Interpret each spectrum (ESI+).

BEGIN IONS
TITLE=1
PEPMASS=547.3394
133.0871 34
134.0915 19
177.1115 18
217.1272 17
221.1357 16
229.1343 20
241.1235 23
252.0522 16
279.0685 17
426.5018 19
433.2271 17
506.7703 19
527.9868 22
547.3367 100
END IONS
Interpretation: The ion is C24H51O13+. A better scan would help confirm this. Retention 173 s.

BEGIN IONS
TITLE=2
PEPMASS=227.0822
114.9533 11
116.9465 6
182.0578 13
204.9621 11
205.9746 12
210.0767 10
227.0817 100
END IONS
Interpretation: The ion is C11H12N2NaO2+. Another ion of the same compound would help confirm this. Retention 57 s.

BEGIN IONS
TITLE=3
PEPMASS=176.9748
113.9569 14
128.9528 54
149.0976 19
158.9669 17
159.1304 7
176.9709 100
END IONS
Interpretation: Likely inorganic or metal-containing ion. A better scan would help confirm this. Retention 120 s.

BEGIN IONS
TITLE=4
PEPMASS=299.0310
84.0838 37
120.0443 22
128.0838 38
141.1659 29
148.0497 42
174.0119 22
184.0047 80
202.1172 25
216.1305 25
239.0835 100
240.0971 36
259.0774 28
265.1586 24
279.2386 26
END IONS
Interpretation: Tentative composition C10H11N4O3S2+. A better scan would help confirm this. Retention 158 s.

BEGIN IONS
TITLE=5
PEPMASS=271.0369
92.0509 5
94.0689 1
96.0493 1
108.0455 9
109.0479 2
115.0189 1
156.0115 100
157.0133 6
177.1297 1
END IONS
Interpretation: Likely sulfamethizole, Cc1nnc(NS(=O)(=O)c2ccc(N)cc2)s1 (C9H10N4O2S2, [M+H]+). Retention 139 s.
Structure candidates for C9H10N4O2S2 [M+H]+, most likely first: sulfamethizole, Cc1nnc(NS(=O)(=O)c2ccc(N)cc2)s1: 71%; none of these: 29%
Annotated peaks: 156.0115 C6H6NO2S+ from *S(=O)(=O)c1ccc(N)cc1; 108.0455 C6H6NO+; 92.0509 C6H6N+ from *c1ccc(N)cc1

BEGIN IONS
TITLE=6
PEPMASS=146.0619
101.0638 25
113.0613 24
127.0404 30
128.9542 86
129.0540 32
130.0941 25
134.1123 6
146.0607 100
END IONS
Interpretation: Tentative composition C9H8NO+. A better scan would help confirm this. Some main peaks are unassigned, so the spectrum may be mixed. Retention 60 s.

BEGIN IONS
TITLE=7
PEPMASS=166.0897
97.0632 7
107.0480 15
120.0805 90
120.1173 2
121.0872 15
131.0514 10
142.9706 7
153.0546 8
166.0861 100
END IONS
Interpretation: Likely Phenylalanine, NC(Cc1ccccc1)C(=O)O (C9H11NO2, [M+H]+). Class: Carboxylic acids and derivatives. Retention 50 s.
Structure candidates for C9H11NO2 [M+H]+, most likely first: Phenylalanine, NC(Cc1ccccc1)C(=O)O: 89%; none of these: 11%
Annotated peaks: 166.0861 C9H12NO2+ (precursor); 131.0514 C9H7O+ (loss of H2O + NH3); 120.0805 C8H10N+ phenylalanine immonium; 107.0480 C7H7O+ (loss of C2H5NO)

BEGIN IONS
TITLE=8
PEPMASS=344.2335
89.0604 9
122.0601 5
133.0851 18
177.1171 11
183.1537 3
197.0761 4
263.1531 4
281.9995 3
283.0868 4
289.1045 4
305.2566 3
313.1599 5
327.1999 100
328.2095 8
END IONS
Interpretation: Likely heptaethylene glycol, OCCOCCOCCOCCOCCOCCOCCO (C14H30O8, [M+NH4]+). Class: Organooxygen compounds. A better scan would help confirm this. Retention 137 s.
Structure candidates for C14H30O8 [M+NH4]+, most likely first: heptaethylene glycol, OCCOCCOCCOCCOCCOCCOCCO: 87%; none of these: 13%
Annotated peaks: 327.1999 C14H31O8+ (loss of NH3); 133.0851 C6H13O3+ from *CCOCCOCCO; 89.0604 C4H9O2+ from *CCOCCO

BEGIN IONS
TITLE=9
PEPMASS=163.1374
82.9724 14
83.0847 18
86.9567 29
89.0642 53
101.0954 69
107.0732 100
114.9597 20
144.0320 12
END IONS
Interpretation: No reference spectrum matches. No formula scored well. Mass differences fit C4H8 to 107.0732. Retention 170 s.

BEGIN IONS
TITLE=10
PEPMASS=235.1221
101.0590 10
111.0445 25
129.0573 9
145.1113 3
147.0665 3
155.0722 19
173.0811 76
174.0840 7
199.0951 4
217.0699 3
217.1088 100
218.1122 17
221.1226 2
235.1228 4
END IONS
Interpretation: Tentatively 6-[2-(2-hydroxyethoxy)ethoxy]-6-oxohexanoic acid, O=C(O)CCCCC(=O)OCCOCCO (C10H18O6, [M+H]+). Retention 135 s.
Structure candidates for C10H18O6 [M+H]+, most likely first: 6-[2-(2-hydroxyethoxy)ethoxy]-6-oxohexanoic acid, O=C(O)CCCCC(=O)OCCOCCO: 51%; bis(2-hydroxyethyl) hexanedioate, O=C(CCCCC(=O)OCCO)OCCO: 18%; none of these: 31%
Annotated peaks: 217.1088 C10H17O5+ (loss of H2O); 199.0951 C10H15O4+ (loss of 2 H2O); 173.0811 C8H13O4+ (loss of C2H6O2); 155.0722 C8H11O3+ (loss of C2H8O3); 111.0445 C6H7O2+; 101.0590 C5H9O2+

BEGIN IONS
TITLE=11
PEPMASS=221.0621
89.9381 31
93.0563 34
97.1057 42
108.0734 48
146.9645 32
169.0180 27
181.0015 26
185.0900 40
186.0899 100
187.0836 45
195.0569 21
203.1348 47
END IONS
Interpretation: The ion is C10H10ClN4+. A better scan would help confirm this. Retention 72 s.

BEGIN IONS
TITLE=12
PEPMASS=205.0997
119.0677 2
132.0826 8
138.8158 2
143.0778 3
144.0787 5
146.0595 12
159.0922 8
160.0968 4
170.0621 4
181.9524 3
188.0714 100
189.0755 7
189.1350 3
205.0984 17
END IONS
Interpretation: Likely Tryptophan, NC(Cc1c[nH]c2ccccc12)C(=O)O (C11H12N2O2, [M+H]+). Class: Indoles and derivatives. Retention 51 s.
Structure candidates for C11H12N2O2 [M+H]+, most likely first: Tryptophan, NC(Cc1c[nH]c2ccccc12)C(=O)O: 82%; none of these: 18%
Annotated peaks: 205.0984 C11H13N2O2+ (precursor); 188.0714 C11H10NO2+ (loss of NH3); 170.0621 C11H8NO+ (loss of H2O + NH3); 159.0922 C10H11N2+ tryptophan immonium; 146.0595 C9H8NO+ (loss of C2H5NO); 132.0826 C9H10N+ from *Cc1c[nH]c2ccccc12

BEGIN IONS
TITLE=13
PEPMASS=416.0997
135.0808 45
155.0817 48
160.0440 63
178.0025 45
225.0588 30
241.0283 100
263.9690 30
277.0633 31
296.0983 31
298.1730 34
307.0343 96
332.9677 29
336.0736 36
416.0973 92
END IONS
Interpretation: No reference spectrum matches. No formula scored well. Retention 164 s.

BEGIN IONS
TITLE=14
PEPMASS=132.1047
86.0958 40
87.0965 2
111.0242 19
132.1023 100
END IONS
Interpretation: Ion C6H14NO2+, likely [M+H]+ of C6H13NO2; structure open. Class: Carboxylic acids and derivatives. Retention 121 s.
Structure candidates for C6H13NO2 [M+H]+, most likely first: Leucine, CC(C)CC(N)C(=O)O: 6%; Isoleucine, CCC(C)C(N)C(=O)O: 5%; none of these: 89%
Annotated peaks: 132.1023 C6H14NO2+ (precursor); 86.0958 C5H12N+ (loss of CH2O2)

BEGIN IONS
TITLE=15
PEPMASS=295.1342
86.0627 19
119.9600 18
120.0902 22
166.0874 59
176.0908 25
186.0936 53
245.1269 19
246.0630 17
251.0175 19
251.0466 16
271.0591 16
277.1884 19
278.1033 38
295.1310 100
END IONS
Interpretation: Tentatively Glutamylphenylalanine, NC(CCC(=O)NC(Cc1ccccc1)C(=O)O)C(=O)O (C14H18N2O5, [M+H]+). Class: Carboxylic acids and derivatives. A better scan would help confirm this. Retention 110 s.
Structure candidates for C14H18N2O5 [M+H]+, most likely first: Glutamylphenylalanine, NC(CCC(=O)NC(Cc1ccccc1)C(=O)O)C(=O)O: 56%; none of these: 44%
Annotated peaks: 295.1310 C14H19N2O5+ (precursor); 278.1033 C14H16NO5+ (loss of NH3); 186.0936 C12H12NO+; 176.0908 C7H14NO4+; 166.0874 C9H12NO2+

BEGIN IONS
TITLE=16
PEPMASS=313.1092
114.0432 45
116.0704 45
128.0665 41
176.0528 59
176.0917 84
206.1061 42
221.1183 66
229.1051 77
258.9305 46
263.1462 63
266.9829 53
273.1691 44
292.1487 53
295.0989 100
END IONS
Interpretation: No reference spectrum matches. No formula scored well. Mass differences fit H2O to 295.0989. Low-mass fragments fit 116.0704 C5H10NO2+. Retention 131 s.

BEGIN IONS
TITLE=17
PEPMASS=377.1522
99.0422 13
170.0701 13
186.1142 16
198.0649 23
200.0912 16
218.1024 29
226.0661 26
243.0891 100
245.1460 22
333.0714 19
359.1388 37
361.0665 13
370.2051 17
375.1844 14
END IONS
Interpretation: [M+H]+ of C17H20N4O6; a weak lead is Riboflavin, Cc1cc2nc3c(=O)[nH]c(=O)nc-3n(CC(O)C(O)C(O)CO)c2cc1C or something close to it. Class: Pteridines and derivatives. Retention 149 s.
Structure candidates for C17H20N4O6 [M+H]+, most likely first: Riboflavin, Cc1cc2nc3c(=O)[nH]c(=O)nc-3n(CC(O)C(O)C(O)CO)c2cc1C: 33%; none of these: 67%
Annotated peaks: 359.1388 C17H19N4O5+ (loss of H2O); 218.1024 C9H16NO5+; 186.1142 C9H16NO3+

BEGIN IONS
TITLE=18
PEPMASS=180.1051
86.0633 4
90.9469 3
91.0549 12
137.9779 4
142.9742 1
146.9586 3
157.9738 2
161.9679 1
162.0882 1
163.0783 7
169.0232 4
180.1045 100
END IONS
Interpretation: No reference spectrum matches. No formula scored well. Mass differences fit NH3 to 163.0783. Retention 122 s.

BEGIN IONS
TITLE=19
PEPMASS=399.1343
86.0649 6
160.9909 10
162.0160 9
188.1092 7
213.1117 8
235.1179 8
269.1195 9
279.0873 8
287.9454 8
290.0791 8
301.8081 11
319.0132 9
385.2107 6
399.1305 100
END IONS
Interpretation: Tentative composition C17H20N4NaO6+. Another ion of the same compound would help confirm this. Retention 148 s.
Annotated peaks: 399.1305 C17H20N4NaO6+ (precursor); 188.1092 C12H14NO+

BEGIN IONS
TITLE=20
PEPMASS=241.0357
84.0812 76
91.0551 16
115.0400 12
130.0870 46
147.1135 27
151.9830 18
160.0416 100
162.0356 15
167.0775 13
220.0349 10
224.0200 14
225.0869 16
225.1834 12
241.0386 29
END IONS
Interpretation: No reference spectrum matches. No formula scored well. Low-mass fragments fit 91.0551 C7H7+. Retention 166 s.

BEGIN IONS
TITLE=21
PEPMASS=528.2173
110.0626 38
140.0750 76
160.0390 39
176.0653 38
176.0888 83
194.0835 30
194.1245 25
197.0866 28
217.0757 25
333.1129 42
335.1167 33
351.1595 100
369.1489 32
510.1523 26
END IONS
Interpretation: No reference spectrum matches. No formula scored well. Retention 145 s.

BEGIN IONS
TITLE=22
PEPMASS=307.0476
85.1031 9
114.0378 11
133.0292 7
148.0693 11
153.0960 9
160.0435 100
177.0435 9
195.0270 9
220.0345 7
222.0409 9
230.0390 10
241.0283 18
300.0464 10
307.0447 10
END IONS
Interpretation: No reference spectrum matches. Candidate ion formulas, none certain: C12H11ClF3N2O2+ (78% of fragment height). Low-mass fragments fit 85.1031 C6H13+. Retention 162 s.

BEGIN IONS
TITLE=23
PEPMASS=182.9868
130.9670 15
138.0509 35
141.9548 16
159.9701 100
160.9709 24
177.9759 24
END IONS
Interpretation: Likely inorganic or metal-containing ion. Retention 114 s.

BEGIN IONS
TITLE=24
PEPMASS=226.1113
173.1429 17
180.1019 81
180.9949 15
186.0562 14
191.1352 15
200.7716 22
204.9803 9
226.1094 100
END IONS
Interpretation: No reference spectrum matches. Candidate ion formulas, none certain: C11H16NO4+ (28% of fragment height). Retention 111 s.

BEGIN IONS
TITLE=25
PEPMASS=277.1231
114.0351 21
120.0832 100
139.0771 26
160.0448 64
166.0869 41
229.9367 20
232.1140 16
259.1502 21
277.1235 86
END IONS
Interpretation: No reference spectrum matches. Candidate ion formulas, none certain: C11H21N2O4S+ (81% of fragment height). Retention 150 s.

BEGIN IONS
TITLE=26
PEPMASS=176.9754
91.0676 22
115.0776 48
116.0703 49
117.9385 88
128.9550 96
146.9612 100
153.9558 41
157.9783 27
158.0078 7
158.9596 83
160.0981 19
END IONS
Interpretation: Likely inorganic or metal-containing ion. A better scan would help confirm this. Retention 86 s.

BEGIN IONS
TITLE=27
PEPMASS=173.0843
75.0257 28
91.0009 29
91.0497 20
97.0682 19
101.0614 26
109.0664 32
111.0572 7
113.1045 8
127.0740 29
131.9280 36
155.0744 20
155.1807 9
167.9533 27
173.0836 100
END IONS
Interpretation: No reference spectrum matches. No formula scored well. Mass differences fit H2O to 155.0744, CH2O2 + H2O to 109.0664. Retention 137 s.

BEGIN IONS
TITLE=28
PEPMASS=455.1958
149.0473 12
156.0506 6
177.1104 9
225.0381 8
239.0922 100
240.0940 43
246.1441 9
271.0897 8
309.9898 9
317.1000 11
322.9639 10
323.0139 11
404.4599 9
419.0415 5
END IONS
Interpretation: Likely Lactone G (AA-DEG), O=C1CCCCC(=O)OCCOCCO1 (C10H16O5, [2M+Na]+). Another ion of the same compound would help confirm this. Retention 161 s.
Annotated peaks: 317.1000 C17H17O6+

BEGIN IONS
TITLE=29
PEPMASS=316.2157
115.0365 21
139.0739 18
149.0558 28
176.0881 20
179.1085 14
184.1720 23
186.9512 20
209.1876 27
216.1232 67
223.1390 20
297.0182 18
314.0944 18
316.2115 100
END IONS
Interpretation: Tentatively COC(=O)CCC(=O)OCCN1C(C)(C)CC(O)CC1(C)C (C16H29NO5, [M+H]+). Retention 114 s.

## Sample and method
Species: Homo sapiens
Instrument: maXis
Study design: Cultures of human cells and their media were analysed by LC-MS on a maXis instrument.
Preparation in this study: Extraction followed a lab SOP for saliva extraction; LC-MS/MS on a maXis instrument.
Sample metadata: material: cell culture; method: maXis
Study: Human cell cultures
